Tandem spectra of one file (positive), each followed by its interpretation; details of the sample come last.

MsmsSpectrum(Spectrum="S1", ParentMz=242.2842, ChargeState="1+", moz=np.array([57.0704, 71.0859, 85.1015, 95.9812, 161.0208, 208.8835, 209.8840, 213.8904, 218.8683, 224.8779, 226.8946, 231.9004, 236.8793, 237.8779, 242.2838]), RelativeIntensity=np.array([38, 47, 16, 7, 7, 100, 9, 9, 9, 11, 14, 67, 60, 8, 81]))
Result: Ion formula C16H36N+; adduct and structure open. Some main peaks are unassigned, so the spectrum may be mixed. tR 498 s.

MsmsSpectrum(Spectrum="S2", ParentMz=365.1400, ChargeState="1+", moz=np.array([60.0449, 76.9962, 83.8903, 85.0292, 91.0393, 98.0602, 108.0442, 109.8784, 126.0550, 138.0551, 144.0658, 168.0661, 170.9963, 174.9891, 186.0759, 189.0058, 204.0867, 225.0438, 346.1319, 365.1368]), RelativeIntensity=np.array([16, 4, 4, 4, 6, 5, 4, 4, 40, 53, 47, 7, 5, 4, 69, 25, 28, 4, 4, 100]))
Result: Low-mass fragments fit 168.0661 C8H10NO3+, 144.0658 C6H10NO3+, 138.0551 C7H8NO2+, 126.0550 C6H8NO2+, 108.0442 C6H6NO+, 98.0602 C5H8NO+, 91.0393 C3H7O3+, 60.0449 C2H6NO+. tR 512 s.

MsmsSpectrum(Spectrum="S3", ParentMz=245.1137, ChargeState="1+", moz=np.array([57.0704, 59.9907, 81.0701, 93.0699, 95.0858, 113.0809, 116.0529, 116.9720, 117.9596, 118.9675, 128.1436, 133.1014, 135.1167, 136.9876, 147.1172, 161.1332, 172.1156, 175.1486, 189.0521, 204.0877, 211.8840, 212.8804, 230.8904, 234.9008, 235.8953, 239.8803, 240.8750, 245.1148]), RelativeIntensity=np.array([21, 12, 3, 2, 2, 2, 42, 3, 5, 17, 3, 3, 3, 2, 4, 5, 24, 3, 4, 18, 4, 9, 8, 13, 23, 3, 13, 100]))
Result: Best ion formula, uncertain: C11H21N2S2+. This scan alone may not settle the call. (p = 0.82). tR 512 s.
Assigned peaks: 57.0704 C4H9+ loss of C7H12N2S2; 59.9907 CH2NS+ loss of C10H19NS; 81.0701 C6H9+ loss of C5H12N2S2; 93.0699 C7H9+ loss of C4H12N2S2; 95.0858 C7H11+ loss of C4H10N2S2; 116.0529 C5H10NS+ loss of C6H11NS; 128.1436 C8H18N+ loss of C3H3NS2; 133.1014 C10H13+ loss of CH8N2S2; 135.1167 C10H15+ loss of CH6N2S2; 147.1172 C11H15+ loss of H6N2S2; 172.1156 C9H18NS+ loss of C2H3NS; 189.0521 C7H13N2S2+ loss of C4H8; 204.0877 C9H18NS2+ loss of C2H3N; 245.1148 precursor

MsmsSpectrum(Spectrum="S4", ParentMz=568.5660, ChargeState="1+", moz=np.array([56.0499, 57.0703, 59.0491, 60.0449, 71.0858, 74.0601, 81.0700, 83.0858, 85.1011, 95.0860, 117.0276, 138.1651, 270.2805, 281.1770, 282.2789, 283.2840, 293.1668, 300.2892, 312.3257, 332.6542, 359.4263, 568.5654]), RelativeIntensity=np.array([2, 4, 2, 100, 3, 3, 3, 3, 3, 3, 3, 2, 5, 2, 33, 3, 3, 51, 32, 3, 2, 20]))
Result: Best ion formula, uncertain: C36H74NO3+. (p = 0.67). tR 516 s.
Assigned peaks: 60.0449 C2H6NO+; 270.2805 C17H36NO+; 282.2789 C18H36NO+; 300.2892 C18H38NO2+; 312.3257 C20H42NO+; 568.5654 precursor

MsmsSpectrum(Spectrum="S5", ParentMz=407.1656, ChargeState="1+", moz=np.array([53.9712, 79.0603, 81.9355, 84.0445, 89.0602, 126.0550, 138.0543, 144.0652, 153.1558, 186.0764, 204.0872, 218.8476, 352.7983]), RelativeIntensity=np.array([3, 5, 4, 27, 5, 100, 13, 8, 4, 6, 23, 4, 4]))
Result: [M+H-H2O]+ of C16H28N2O11; best candidate, uncertain: NAGOS-2, CC(=O)NC1C(O)OC(CO)C(OC2OC(CO)C(O)C(O)C2NC(C)=O)C1O. (p = 0.64). tR 517 s.
Assigned peaks: 84.0445 C4H6NO+; 89.0602 C4H9O2+; 126.0550 C6H8NO2+; 138.0543 C7H8NO2+; 144.0652 C6H10NO3+; 186.0764 C8H12NO4+; 204.0872 C8H14NO5+
Chance of each structure for C16H28N2O11 [M+H-H2O]+: NAGOS-2, CC(=O)NC1C(O)OC(CO)C(OC2OC(CO)C(O)C(O)C2NC(C)=O)C1O (64%); GlcpNAc-(1->3)-GalpNAc, CC(=O)NC1C(OC2C(O)C(CO)OC(O)C2NC(C)=O)OC(CO)C(O)C1O (7%); CC(=O)NC1C(O)OC(COC2OC(CO)C(O)C(O)C2NC(C)=O)C(O)C1O (3%); something else (26%)

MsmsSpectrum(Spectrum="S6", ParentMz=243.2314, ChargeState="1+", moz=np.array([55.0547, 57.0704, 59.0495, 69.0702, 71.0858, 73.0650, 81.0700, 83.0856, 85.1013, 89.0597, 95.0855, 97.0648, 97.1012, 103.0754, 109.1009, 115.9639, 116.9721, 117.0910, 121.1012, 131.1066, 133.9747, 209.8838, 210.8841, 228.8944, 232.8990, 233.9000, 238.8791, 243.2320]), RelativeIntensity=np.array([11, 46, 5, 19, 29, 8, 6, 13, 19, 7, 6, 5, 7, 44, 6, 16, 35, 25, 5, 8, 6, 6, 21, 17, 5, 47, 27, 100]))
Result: C15H31O2+; most likely C15H30O2 as [M+H]+. No structure assigned. (p = 0.99). tR 519 s.
Assigned peaks: 55.0547 C4H7+ loss of C11H24O2; 57.0704 C4H9+ loss of C11H22O2; 59.0495 C3H7O+ loss of C12H24O; 69.0702 C5H9+ loss of C10H22O2; 71.0858 C5H11+ loss of C10H20O2; 73.0650 C4H9O+ loss of C11H22O; 81.0700 C6H9+ loss of C9H22O2; 83.0856 C6H11+ loss of C9H20O2; 85.1013 C6H13+ loss of C9H18O2; 95.0855 C7H11+ loss of C8H20O2; 97.0648 C6H9O+ loss of C9H22O; 97.1012 C7H13+ loss of C8H18O2; 103.0754 C5H11O2+ loss of C10H20; 109.1009 C8H13+ loss of C7H18O2; 117.0910 C6H13O2+ loss of C9H18; 121.1012 C9H13+ loss of C6H18O2; 131.1066 C7H15O2+ loss of C8H16; 243.2320 precursor
Chance of each structure for C15H30O2 [M+H]+: Methyl tetradecanoate, CCCCCCCCCCCCCC(=O)OC (6%); Methyl 2,4,8-trimethylundecanoate, CCCC(C)CCCC(C)CC(C)C(=O)OC (3%); something else (91%)

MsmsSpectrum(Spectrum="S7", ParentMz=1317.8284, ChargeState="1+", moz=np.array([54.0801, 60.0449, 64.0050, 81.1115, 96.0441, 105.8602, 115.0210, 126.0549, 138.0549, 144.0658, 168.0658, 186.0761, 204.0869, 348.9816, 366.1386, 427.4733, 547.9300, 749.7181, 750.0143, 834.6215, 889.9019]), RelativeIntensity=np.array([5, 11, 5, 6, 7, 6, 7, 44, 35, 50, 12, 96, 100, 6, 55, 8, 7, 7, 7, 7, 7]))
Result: Low-mass fragments fit 168.0658 C8H10NO3+, 144.0658 C6H10NO3+, 138.0549 C7H8NO2+, 126.0549 C6H8NO2+, 60.0449 C2H6NO+. tR 520 s.

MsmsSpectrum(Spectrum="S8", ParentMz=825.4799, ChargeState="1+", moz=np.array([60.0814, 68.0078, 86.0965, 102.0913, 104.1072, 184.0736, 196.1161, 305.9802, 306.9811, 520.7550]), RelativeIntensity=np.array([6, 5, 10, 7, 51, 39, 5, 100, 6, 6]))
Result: Low-mass fragments fit 104.1072 C5H14NO+, 102.0913 C5H12NO+, 86.0965 C5H12N+, 60.0814 C3H10N+. tR 529 s.

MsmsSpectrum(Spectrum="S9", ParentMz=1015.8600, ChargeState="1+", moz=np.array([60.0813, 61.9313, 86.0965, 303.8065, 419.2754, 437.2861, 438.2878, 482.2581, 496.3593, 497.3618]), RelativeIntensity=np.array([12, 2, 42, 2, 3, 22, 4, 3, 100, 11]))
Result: Low-mass fragments fit 86.0965 C5H12N+, 60.0813 C3H10N+. tR 532 s.

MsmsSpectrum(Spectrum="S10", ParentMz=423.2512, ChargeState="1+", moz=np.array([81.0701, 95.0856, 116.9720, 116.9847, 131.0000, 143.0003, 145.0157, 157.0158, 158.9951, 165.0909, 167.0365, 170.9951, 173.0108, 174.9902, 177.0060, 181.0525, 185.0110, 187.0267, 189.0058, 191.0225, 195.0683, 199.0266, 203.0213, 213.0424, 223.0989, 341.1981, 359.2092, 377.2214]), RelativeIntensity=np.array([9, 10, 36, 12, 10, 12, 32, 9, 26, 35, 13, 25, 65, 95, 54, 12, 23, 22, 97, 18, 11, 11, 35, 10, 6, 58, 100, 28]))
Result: Low-mass fragments fit 95.0856 C7H11+, 81.0701 C6H9+. tR 533 s.

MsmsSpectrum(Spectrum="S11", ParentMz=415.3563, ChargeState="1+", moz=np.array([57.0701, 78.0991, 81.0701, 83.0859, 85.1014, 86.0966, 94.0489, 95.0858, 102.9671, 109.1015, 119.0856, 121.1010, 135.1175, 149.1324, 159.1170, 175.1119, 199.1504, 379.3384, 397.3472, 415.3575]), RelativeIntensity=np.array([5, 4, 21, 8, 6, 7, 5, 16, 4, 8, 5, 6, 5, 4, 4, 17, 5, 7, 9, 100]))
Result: Mass differences fit H2O to 397.3472. Low-mass fragments fit 159.1170 C12H15+, 149.1324 C11H17+, 135.1175 C10H15+, 121.1010 C9H13+, 119.0856 C9H11+, 109.1015 C8H13+, 95.0858 C7H11+, 86.0966 C5H12N+, 85.1014 C6H13+, 83.0859 C6H11+, 81.0701 C6H9+, 57.0701 C4H9+. tR 541 s.

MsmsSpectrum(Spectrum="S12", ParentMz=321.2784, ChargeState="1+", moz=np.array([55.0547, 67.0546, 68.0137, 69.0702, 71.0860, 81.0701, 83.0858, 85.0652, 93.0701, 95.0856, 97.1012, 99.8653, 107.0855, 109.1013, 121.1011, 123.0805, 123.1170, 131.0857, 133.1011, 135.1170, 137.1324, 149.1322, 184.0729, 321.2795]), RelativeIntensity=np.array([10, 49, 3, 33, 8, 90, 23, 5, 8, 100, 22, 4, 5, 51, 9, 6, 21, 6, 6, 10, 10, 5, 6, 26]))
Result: Tentatively the lipid FA 20:2;O methyl ester (C21H38O3, [M+H-H2O]+). (p = 0.84). tR 541 s.
Assigned peaks: 55.0547 C4H7+; 67.0546 C5H7+; 69.0702 C5H9+; 71.0860 C5H11+; 81.0701 C6H9+; 83.0858 C6H11+; 85.0652 C5H9O+; 93.0701 C7H9+; 95.0856 C7H11+; 97.1012 C7H13+; 107.0855 C8H11+; 109.1013 C8H13+; 121.1011 C9H13+; 123.0805 C8H11O+ loss of C13H26O; 123.1170 C9H15+ loss of C12H22O2; 131.0857 C10H11+ loss of C11H26O2; 133.1011 C10H13+ loss of C11H24O2; 135.1170 C10H15+ loss of C11H22O2; 137.1324 C10H17+ loss of C11H20O2; 149.1322 C11H17+ loss of C10H20O2; 321.2795 precursor

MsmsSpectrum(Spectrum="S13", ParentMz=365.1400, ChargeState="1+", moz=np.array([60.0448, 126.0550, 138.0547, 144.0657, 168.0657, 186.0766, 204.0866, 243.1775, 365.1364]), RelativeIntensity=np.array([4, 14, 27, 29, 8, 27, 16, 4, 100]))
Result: Low-mass fragments fit 144.0657 C6H10NO3+, 138.0547 C7H8NO2+, 126.0550 C6H8NO2+, 60.0448 C2H6NO+. tR 543 s.

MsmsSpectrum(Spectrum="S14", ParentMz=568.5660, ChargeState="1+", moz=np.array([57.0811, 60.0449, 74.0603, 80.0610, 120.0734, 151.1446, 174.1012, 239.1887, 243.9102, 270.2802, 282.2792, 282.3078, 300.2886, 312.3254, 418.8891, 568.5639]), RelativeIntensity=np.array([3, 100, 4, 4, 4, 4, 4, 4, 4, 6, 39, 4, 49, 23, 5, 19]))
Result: Best ion formula, uncertain: C36H74NO3+. (p = 0.67). tR 546 s.
Assigned peaks: 60.0449 C2H6NO+; 74.0603 C3H8NO+; 270.2802 C17H36NO+; 282.2792 C18H36NO+; 312.3254 C20H42NO+; 568.5639 precursor

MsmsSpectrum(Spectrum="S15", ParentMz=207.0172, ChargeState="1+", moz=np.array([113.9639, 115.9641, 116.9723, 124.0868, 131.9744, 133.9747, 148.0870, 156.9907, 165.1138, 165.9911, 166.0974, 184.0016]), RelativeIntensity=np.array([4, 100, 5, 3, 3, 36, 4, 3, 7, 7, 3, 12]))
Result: Likely inorganic or metal-containing ion. This scan alone may not settle the call. (p = 0.78). tR 547 s.

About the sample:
Sample origin: Mus musculus
MS platform: Q Exactive
Sample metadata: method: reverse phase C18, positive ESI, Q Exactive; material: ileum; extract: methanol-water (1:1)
Study: ABX 3D Mouse Plates 1-16
Accession: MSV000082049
